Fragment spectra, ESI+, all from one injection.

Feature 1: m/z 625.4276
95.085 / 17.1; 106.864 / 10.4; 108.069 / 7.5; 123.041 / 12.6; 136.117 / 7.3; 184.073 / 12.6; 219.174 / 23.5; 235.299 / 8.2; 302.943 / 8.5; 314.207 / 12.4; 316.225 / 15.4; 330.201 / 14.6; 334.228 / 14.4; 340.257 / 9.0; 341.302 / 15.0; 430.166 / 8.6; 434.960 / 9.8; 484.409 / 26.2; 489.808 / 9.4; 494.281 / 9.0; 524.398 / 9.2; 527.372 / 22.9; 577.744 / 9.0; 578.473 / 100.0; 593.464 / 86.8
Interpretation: Mass differences fit C2H8NO4P to 484.409. Low-mass fragments fit 95.085 C7H11+. Formula: undetermined. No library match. It comes off at 25.2 min.

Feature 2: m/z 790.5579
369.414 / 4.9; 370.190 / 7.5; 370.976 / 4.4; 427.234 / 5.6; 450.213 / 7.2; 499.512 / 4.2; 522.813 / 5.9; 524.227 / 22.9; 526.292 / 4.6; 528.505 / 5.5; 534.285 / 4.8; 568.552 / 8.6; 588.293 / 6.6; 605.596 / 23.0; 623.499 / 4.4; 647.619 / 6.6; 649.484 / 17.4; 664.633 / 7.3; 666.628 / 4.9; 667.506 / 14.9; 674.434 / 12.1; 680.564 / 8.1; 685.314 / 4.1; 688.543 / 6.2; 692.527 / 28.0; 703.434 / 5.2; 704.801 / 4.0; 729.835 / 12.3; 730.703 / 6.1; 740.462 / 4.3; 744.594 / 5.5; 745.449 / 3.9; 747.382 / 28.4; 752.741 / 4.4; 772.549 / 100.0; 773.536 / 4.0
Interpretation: Best ion formula, uncertain: C49H76NO7+. It comes off at 25.7 min.
Fragment ions: 534.285 C32H40NO6+; 649.484 C42H65O5+ (C7H11NO2 lost); 667.506 C46H67O3+ (C3H9NO4 lost); 692.527 C44H70NO5+ (C5H6O2 lost); 772.549 C49H74NO6+ (H2O lost)

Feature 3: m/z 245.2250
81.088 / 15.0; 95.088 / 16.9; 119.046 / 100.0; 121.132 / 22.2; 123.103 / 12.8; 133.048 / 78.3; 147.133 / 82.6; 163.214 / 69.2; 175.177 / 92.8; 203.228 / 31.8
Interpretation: Best ion formula, uncertain: C18H29+. Another ion of the same compound would help confirm this. Much of the strong signal is not assigned to this ion. It comes off at 29.7 min.

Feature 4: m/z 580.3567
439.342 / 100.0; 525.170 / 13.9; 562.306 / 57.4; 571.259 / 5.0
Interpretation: Best ion formula, uncertain: C28H55NO9P+. Class: Glycerophospholipids. This scan alone may not settle the call. It comes off at 23.5 min.
Fragment ions: 439.342 C26H47O5+ (C2H8NO4P lost)

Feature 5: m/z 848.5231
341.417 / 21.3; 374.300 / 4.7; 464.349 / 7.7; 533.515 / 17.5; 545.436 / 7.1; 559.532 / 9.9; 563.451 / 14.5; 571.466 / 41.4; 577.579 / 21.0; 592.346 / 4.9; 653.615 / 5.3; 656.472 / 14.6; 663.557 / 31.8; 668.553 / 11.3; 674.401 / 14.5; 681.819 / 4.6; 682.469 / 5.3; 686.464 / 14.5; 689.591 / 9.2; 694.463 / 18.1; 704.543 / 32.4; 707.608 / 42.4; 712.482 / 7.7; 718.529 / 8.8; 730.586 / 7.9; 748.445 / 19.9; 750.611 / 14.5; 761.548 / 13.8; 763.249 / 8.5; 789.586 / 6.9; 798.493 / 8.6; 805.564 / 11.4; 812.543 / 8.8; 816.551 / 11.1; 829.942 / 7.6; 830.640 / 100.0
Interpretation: Best ion formula, uncertain: C43H79NO13P+. It comes off at 28.2 min.

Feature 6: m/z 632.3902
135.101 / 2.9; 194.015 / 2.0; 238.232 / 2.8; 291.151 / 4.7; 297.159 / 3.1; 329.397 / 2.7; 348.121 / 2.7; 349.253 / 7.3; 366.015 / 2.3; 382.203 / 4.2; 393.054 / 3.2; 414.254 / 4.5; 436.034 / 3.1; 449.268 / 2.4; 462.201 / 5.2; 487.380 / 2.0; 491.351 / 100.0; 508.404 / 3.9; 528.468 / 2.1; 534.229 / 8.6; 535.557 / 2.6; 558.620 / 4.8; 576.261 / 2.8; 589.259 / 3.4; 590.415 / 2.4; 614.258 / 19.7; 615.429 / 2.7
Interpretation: Best ion formula, uncertain: C32H59NO9P+. It comes off at 24.3 min.

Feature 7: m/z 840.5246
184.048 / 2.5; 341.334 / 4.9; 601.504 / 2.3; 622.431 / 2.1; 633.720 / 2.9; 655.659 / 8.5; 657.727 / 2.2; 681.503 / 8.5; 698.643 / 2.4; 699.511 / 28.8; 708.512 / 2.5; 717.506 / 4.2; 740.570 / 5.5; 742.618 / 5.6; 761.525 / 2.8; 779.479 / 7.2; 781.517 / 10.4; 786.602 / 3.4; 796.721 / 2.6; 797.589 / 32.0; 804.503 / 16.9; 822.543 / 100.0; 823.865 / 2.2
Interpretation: Mass differences fit 2 H2O to 804.503, C2H8NO4P to 699.511. Formula: undetermined. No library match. It comes off at 31.3 min.

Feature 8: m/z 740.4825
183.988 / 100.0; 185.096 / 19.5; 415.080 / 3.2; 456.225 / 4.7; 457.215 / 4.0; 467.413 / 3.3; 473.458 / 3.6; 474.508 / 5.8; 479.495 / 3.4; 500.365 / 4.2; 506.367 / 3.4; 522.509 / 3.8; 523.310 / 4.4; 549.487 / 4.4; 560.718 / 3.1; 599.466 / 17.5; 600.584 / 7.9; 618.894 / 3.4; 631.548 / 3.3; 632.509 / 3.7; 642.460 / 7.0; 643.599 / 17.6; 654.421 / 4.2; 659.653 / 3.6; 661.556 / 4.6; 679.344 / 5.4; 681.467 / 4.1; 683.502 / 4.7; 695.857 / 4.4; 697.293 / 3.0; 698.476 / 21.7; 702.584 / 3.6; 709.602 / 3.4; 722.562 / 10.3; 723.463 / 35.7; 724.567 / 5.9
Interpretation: Mass differences fit C2H2O to 698.476, C2H8NO4P to 599.466. Formula: undetermined. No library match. It comes off at 28.9 min.

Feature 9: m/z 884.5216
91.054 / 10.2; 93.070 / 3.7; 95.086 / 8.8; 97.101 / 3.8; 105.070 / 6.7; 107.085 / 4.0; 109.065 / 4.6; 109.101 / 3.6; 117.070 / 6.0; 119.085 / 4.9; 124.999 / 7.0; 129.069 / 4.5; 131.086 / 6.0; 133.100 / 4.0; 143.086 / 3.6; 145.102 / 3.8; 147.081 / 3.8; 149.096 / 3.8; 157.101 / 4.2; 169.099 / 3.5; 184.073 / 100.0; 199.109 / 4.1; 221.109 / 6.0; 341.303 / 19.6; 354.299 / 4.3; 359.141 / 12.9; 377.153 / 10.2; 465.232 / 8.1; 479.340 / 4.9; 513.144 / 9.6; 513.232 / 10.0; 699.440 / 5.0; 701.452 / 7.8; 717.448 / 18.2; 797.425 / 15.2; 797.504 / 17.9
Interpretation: Best ion formula, uncertain: C46H79NO13P+. It comes off at 25.4 min.
Fragment ions: 91.054 C7H7+; 95.086 C7H11+; 105.070 C8H9+; 107.085 C8H11+; 109.065 C7H9O+; 117.070 C9H9+; 119.085 C9H11+; 124.999 C2H6O4P+; 129.069 C10H9+; 131.086 C10H11+; 157.101 C12H13+; 184.073 C5H15NO4P+; 199.109 C7H20O4P+; 341.303 C21H41O3+; 354.299 C21H40NO3+; 377.153 C27H21O2+; 699.440 C34H68O12P+ (C12H11NO lost); 701.452 C41H66O7P+ (C5H13NO6 lost); 717.448 C41H66O8P+ (C5H13NO5 lost); 797.425 C41H66O13P+ (C5H13N lost)

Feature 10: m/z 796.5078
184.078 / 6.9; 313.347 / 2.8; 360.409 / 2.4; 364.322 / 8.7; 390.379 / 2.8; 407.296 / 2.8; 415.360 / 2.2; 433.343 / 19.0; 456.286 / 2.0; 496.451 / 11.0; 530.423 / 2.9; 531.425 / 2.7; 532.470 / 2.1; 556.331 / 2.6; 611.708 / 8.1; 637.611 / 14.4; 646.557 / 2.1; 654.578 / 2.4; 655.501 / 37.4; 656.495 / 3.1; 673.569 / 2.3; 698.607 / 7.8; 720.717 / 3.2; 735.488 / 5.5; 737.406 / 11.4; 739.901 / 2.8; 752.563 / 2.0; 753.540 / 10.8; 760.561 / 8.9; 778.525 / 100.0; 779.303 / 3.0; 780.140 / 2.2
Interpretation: Best ion formula, uncertain: C43H75NO10P+. Much of the strong signal is not assigned to this ion. It comes off at 29.7 min.

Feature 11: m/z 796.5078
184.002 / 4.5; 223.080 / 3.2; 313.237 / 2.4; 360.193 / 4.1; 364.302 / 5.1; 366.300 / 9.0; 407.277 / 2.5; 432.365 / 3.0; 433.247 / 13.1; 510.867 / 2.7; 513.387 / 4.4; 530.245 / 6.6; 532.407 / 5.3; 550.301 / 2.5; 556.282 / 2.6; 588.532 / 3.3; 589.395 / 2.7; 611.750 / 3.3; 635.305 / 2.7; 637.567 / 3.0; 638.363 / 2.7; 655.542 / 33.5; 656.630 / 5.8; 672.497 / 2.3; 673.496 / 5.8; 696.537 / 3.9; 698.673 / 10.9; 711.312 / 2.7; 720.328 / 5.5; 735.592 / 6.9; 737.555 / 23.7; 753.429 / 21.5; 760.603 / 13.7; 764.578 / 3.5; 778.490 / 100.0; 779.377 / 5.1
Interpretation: Best ion formula, uncertain: C43H75NO10P+. This scan alone may not settle the call. It comes off at 30.8 min.

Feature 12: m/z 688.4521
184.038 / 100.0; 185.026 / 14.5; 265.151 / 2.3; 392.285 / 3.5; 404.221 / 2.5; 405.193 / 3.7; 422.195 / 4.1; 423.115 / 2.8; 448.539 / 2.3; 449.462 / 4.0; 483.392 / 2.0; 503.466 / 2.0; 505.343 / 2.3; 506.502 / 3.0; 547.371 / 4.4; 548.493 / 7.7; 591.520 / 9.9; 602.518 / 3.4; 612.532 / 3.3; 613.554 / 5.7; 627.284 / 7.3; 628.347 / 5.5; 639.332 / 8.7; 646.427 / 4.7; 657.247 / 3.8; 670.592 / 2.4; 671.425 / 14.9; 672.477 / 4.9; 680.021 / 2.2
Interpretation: Mass differences fit NH3 to 671.425. Tentative formulas, best first: C35H66N3O8S+ 0.67; C38H62N3O8+ 0.25. If right, neutral C35H62N2O8S, [M+NH4]+. Under C35H66N3O8S+: fragments: 671.425 C35H63N2O8S+, 422.195 C17H32N3O7S+, 185.026 C8H9O3S+. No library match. It comes off at 24.2 min.

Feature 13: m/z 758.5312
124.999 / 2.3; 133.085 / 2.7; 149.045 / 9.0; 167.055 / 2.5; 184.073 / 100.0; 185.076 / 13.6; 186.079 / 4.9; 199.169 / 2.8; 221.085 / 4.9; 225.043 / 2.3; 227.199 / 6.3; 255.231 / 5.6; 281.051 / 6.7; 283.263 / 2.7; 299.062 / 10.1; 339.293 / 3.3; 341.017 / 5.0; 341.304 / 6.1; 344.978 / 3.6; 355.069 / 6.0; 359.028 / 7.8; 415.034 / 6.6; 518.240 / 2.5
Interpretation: Best ion formula, uncertain: C41H77NO9P+. It comes off at 30.8 min.
Fragment ions: 149.045 C5H9O5+; 184.073 C5H15NO4P+; 227.199 C14H27O2+; 255.231 C16H31O2+; 341.304 C21H41O3+

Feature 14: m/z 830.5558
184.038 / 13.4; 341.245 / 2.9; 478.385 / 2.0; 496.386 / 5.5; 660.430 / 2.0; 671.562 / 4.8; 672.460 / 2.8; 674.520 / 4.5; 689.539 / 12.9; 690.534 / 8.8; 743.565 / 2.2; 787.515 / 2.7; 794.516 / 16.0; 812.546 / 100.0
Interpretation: Mass differences fit H2O to 812.546, C2H8NO4P to 689.539. Formula: undetermined. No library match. It comes off at 27.3 min.

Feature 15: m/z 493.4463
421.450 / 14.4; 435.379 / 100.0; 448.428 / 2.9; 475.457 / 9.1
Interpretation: Tentative formulas, best first: C29H57N4O2+ 0.16. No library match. It comes off at 25.5 min.

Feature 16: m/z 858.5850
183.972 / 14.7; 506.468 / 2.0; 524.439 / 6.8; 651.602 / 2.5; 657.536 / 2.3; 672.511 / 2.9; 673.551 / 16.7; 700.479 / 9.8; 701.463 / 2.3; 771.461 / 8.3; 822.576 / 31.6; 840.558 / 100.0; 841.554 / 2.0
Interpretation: Best ion formula, uncertain: C46H85NO11P+. This scan alone may not settle the call. It comes off at 29.8 min.

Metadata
Source: Mus musculus
Mass spectrometer: LTQ Orbitrap Velos
Strain: C57BL/6J
Method: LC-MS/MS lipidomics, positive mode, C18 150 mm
Treatment: West Nile virus E218A mutant
Time: 1 days
Extract: MPLEx chloroform/methanol, lipid phase
Material: brain cortex
Data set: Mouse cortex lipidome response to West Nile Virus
